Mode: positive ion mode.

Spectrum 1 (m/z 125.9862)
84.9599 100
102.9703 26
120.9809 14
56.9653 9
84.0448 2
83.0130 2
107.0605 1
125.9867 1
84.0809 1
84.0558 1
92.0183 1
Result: Reads as calcium adduct ion (CaC3H4NO2+). Confidence 0.65. Eluted at 7.0 min.

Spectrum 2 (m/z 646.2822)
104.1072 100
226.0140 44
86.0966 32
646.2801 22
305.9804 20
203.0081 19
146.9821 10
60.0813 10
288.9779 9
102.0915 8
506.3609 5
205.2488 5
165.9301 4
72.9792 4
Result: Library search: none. No confident formula. Low-mass fragments fit 104.1072 C5H14NO+, 102.0915 C5H12NO+, 86.0966 C5H12N+, 60.0813 C3H10N+. Possible markers: 104.1072 (choline), 86.0966 (leucine or isoleucine immonium). Eluted at 6.9 min.

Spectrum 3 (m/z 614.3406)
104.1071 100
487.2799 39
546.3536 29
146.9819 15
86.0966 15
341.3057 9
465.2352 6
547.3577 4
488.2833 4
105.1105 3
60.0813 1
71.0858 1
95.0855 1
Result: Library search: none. No confident formula. Low-mass fragments fit 104.1071 C5H14NO+, 86.0966 C5H12N+. Possible markers: 104.1071 (choline). Eluted at 6.9 min.

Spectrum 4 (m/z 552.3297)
367.3210 100 C23H43O3+
184.0735 71 C5H15NO4P+
88.0392 66 C3H6NO2+
104.1072 43 C5H14NO+
106.0500 36 C3H8NO3+
155.0106 35 C3H8O5P+
86.0967 24 C5H12N+
491.2512 12
81.0701 9 C6H9+
95.0855 8 C7H11+
83.0856 7 C6H11+
477.6777 7
424.0816 7
60.0447 7 C2H6NO+
69.0702 7 C5H9+
322.2378 7 C19H32NO3+
55.0547 6 C4H7+
Result: Tentatively the lipid LPS 20:1 (C26H50NO9P, [M+H]+). Confidence 0.59. Eluted at 6.9 min.

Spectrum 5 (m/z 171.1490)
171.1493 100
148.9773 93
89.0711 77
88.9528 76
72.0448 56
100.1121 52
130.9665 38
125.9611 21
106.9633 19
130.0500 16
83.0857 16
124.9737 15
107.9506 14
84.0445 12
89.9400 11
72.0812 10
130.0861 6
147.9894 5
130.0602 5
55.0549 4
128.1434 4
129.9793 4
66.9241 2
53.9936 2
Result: Likely formula C9H18N2O ([M+H]+, ion C9H19N2O+). Eluted at 6.9 min.

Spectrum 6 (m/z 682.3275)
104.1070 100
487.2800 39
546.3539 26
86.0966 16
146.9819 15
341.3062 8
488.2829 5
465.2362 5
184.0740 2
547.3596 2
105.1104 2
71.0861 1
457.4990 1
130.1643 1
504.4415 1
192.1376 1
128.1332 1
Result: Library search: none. No confident formula. Low-mass fragments fit 104.1070 C5H14NO+, 86.0966 C5H12N+. Possible markers: 104.1070 (choline). Eluted at 6.9 min.

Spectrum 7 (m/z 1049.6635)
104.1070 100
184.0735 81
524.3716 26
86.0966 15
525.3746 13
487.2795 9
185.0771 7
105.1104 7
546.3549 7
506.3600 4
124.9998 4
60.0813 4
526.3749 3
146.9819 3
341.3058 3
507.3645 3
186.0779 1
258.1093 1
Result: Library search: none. No confident formula. Low-mass fragments fit 104.1070 C5H14NO+, 86.0966 C5H12N+. Possible markers: 104.1070 (choline). Eluted at 6.9 min.

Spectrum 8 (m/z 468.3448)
62.0605 100 C2H8NO+
75.0443 68 C3H7O2+
98.9843 29 H4O4P+
71.0858 26 C5H11+
425.3022 23 C21H46O6P+ loss of C2H5N
57.0704 22 C4H9+
85.1013 18 C6H13+
295.3184 15
155.0107 13 C3H8O5P+
327.3257 12 C21H43O2+
173.0214 11 C3H10O6P+
142.0263 9 C2H9NO4P+
57.0341 8 C3H5O+
133.0863 7
89.0597 7
124.0159 6 C2H7NO3P+
313.3282 6
447.3457 5
468.3427 5 precursor
97.1014 3
99.1168 3
283.1737 3
450.3309 3
111.1170 2
294.3150 2
312.3252 2
296.3232 2
83.0858 2
449.3220 2
84.0810 2
426.3053 2
169.0267 2
135.0027 2
319.3142 2
90.9771 1
416.4019 1
Result: Probably LPE O-18:0, C23H50NO6P, as [M+H]+. Confidence 0.71. Eluted at 7.0 min.

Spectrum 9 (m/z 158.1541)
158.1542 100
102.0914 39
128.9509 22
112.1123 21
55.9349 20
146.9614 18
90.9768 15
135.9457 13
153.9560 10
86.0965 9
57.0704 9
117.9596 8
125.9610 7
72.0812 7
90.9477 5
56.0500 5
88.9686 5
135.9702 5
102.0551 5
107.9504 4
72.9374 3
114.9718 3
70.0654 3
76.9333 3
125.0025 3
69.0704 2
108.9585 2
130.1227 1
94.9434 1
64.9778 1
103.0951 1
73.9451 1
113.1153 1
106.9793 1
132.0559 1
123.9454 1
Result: Likely formula C9H19NO ([M+H]+, ion C9H20NO+). Eluted at 6.9 min.

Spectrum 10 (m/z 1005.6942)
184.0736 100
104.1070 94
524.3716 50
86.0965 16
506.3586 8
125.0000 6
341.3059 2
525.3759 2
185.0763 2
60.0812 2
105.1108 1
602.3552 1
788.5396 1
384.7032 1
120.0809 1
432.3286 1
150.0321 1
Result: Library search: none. No confident formula. Low-mass fragments fit 104.1070 C5H14NO+, 86.0965 C5H12N+. Possible markers: 104.1070 (choline). Eluted at 6.9 min.

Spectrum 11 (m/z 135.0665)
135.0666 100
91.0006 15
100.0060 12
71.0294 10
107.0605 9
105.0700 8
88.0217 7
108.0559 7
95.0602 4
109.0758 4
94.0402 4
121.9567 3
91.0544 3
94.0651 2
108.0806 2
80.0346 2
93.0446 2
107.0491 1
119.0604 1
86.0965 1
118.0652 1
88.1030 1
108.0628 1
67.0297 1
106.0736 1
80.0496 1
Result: Ion formula probably C6H7N4+. Eluted at 7.0 min.

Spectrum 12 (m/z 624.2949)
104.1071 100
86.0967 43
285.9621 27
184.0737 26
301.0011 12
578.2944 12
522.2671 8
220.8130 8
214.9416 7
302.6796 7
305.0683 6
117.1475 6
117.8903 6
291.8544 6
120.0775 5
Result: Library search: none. No confident formula. Low-mass fragments fit 104.1071 C5H14NO+, 86.0967 C5H12N+. Possible markers: 104.1071 (choline). Eluted at 6.9 min.

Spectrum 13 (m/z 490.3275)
447.2838 100 C21H45NaO6P+ loss of C2H5N
429.2740 27 C21H43NaO5P+ loss of C2H7NO
490.3264 26 precursor
446.2721 23
59.0497 17 C3H7O+
145.9984 6 C2H6NNaO3P+
440.8406 5
90.9762 5
213.0029 5
71.0753 4
Result: Probably LPE O-18:0, C23H50NO6P, as [M+Na]+. A better scan would help confirm this. Confidence 0.76. Eluted at 7.0 min.

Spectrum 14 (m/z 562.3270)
104.1071 100 C5H14NO+
86.0965 20 C5H12N+
503.2539 14 C23H45KO7P+ loss of C3H9N
562.3257 6 precursor
105.1104 2
60.0813 2
504.2553 1
Result: Tentatively the lipid LPC 18:0 (C26H54NO7P, [M+K]+). Confidence 0.56. Eluted at 6.9 min.

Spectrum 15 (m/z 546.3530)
104.1071 100 C5H14NO+
487.2800 42 C23H45NaO7P+ loss of C3H9N
146.9819 16 C2H5NaO4P+
86.0966 15 C5H12N+
546.3535 11 precursor
341.3057 8 C21H41O3+
488.2838 5
105.1103 2
57.0704 2
71.0860 1
60.0813 1
85.1013 1
342.3090 1
Result: Likely formula C26H54NO7P ([M+Na]+, ion C26H54NNaO7P+). Confidence 0.99. Eluted at 7.0 min.

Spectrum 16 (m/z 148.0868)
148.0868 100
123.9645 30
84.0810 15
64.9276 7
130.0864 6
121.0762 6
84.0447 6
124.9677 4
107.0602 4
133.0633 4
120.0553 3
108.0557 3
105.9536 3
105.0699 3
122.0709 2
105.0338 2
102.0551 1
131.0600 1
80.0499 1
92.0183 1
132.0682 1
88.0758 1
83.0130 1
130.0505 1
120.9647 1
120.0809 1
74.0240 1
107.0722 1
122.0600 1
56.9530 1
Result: Ion formula probably C8H10N3+. Eluted at 6.9 min.
